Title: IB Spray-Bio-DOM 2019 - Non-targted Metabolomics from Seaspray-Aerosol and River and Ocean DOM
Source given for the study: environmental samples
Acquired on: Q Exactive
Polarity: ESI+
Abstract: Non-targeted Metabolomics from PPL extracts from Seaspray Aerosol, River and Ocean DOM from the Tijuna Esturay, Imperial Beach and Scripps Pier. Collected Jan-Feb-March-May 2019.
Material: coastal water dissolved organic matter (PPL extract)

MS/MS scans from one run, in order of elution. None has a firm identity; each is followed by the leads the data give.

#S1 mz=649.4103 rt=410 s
LARGE (over 20%): [89.060 [C4H9O2+]; 133.086; 215.128 [C11H19O4+]; 216.132; 217.134 [C13H17N2O+]; 218.136]
MEDIUM (5 to 20%): [87.044 [C4H7O2+]; 90.063; 97.101 [C7H13+]; 125.096 [C8H13O+]; 126.100; 134.090; 177.113 [C8H17O4+]; 235.074; 259.155 [C13H23O5+]; 260.158; 261.160 [C15H21N2O2+]; 262.163; 303.181 [C15H27O6+]; 304.184; 305.187 [C17H25N2O3+]; 306.189; 614.374]
SMALL (up to 5%): [98.105; 99.044 [C5H7O2+]; 349.212 [C19H29N2O4+]]
Best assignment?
Best ion formula, uncertain: C28H61N2O14+. Another ion of the same compound would help confirm this. Confidence 0.50.

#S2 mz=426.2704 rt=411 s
LARGE (over 20%): [103.039 [C4H7O3+]; 103.076 [C5H11O2+]; 139.112 [C9H15O+]; 183.138 [C11H19O2+]; 408.231]
MEDIUM (5 to 20%): [81.070 [C6H9+]; 87.044 [C4H7O2+]; 89.060 [C4H9O2+]; 93.070 [C7H9+]; 95.086 [C7H11+]; 97.065 [C6H9O+]; 121.101 [C9H13+]; 133.086; 147.102 [C7H15O3+]; 157.123 [C9H17O2+]; 201.149 [C11H21O3+]; 215.128 [C11H19O4+]; 245.175 [C13H25O4+]; 289.202 [C15H29O5+]; 333.228 [C17H33O6+ (C2H7NO3 lost)]; 345.229 [C18H33O6+ (CH7NO3 lost)]; 363.238 [C18H35O7+ (CH5NO2 lost)]; 391.234 [C19H35O8+ (H2O + NH3 lost)]]
SMALL (up to 5%): [79.055 [C6H7+]; 121.087 [C5H13O3+]; 191.128 [C9H19O4+]; 259.155]
Best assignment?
Ion C19H40NO9+, likely [M+NH4]+ of C19H36O9; structure open. Confidence 0.94.

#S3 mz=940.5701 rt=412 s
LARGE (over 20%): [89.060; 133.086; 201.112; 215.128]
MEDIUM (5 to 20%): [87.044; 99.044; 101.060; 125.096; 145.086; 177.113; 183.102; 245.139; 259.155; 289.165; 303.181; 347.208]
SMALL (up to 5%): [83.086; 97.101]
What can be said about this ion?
Small ions: 145.086 C7H13O3+, 125.096 C8H13O+, 101.060 C5H9O2+, 99.044 C5H7O2+, 89.060 C4H9O2+, 87.044 C4H7O2+. Possible markers: 89.060 (polyethylene glycol unit).

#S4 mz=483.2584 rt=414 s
LARGE (over 20%): [89.060 [C4H9O2+]; 133.086; 139.112 [C9H15O+]; 183.138 [C11H19O2+]]
MEDIUM (5 to 20%): [81.070 [C6H9+]; 93.070 [C7H9+]; 95.086 [C7H11+]; 97.065 [C6H9O+]; 99.044 [C5H7O2+]; 121.101 [C9H13+]; 201.149 [C11H21O3+]; 245.175 [C13H25O4+]; 483.258 [C23H40NaO9+ precursor]]
SMALL (up to 5%): [157.123 [C9H17O2+]; 177.112 [C8H17O4+]]
Best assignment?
Best ion formula, uncertain: C23H40NaO9+. Another ion of the same compound would help confirm this. Confidence 0.56.

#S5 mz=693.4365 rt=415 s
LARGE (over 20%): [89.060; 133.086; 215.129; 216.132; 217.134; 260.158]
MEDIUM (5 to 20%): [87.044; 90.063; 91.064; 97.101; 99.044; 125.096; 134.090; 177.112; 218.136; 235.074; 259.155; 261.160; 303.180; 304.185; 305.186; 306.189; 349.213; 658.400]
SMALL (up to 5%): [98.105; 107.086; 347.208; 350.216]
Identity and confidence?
Small ions: 125.096 C8H13O+, 99.044 C5H7O2+, 97.101 C7H13+, 89.060 C4H9O2+, 87.044 C4H7O2+. Possible markers: 89.060 (polyethylene glycol unit).

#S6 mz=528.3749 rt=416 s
LARGE (over 20%): [89.060 [C4H9O2+]; 133.086; 139.112 [C9H15O+]; 183.138 [C11H19O2+]; 465.307 [C23H45O9+ (C2H9NO lost)]; 528.378 [C25H54NO10+ precursor]]
MEDIUM (5 to 20%): [81.070 [C6H9+]; 93.070 [C7H9+]; 121.101 [C9H13+]; 157.123 [C9H17O2+]; 177.113 [C8H17O4+]; 201.149 [C11H21O3+]; 215.128 [C11H19O4+]; 245.175 [C13H25O4+]; 289.201 [C15H29O5+]; 333.228; 377.254; 483.318 [C23H47O10+ (C2H7N lost)]]
SMALL (up to 5%): [87.044 [C4H7O2+]; 95.086 [C7H11+]; 99.044 [C5H7O2+]; 199.133 [C11H19O3+]; 201.113 [C10H17O4+]]
What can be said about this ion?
Ion C25H54NO10+, likely [M+NH4]+ of C25H50O10; structure open. Confidence 0.87.

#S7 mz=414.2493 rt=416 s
LARGE (over 20%): [83.049 [C5H7O+]; 95.049 [C6H7O+]; 95.086 [C7H11+]; 109.065 [C7H9O+]; 123.081 [C8H11O+]; 125.060 [C7H9O2+]; 139.112 [C9H15O+]; 143.071 [C7H11O3+]; 165.091 [C10H13O2+]; 183.102 [C10H15O3+]; 190.907; 191.910; 201.112 [C10H17O4+]; 207.102 [C12H15O3+]; 214.144 [C11H20NO3+]; 335.952]
MEDIUM (5 to 20%): [93.070 [C7H9+]; 97.065 [C6H9O+]; 107.086 [C8H11+]; 121.101 [C9H13+]; 137.096 [C9H13O+]; 140.107 [C8H14NO+]; 163.112 [C11H15O+]; 179.107 [C11H15O2+]; 179.143 [C12H19O+]; 285.185 [C19H25O2+]; 303.196 [C19H27O3+]; 378.228 [C21H32NO5+ (2 H2O lost)]]
Best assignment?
Ion C21H36NO7+, likely [M+H]+ of C21H35NO7; structure open. Confidence 0.89.

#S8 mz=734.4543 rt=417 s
LARGE (over 20%): [89.060 [C4H9O2+]; 215.128 [C11H19O4+]]
MEDIUM (5 to 20%): [97.101 [C7H13+]; 125.096 [C8H13O+]; 133.086; 259.155 [C13H23O5+]; 303.181 [C15H27O6+]; 347.207 [C17H31O7+]]
Best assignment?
Ion C33H68NO16+, likely [M+NH4]+ of C33H64O16; structure open. Confidence 0.87.
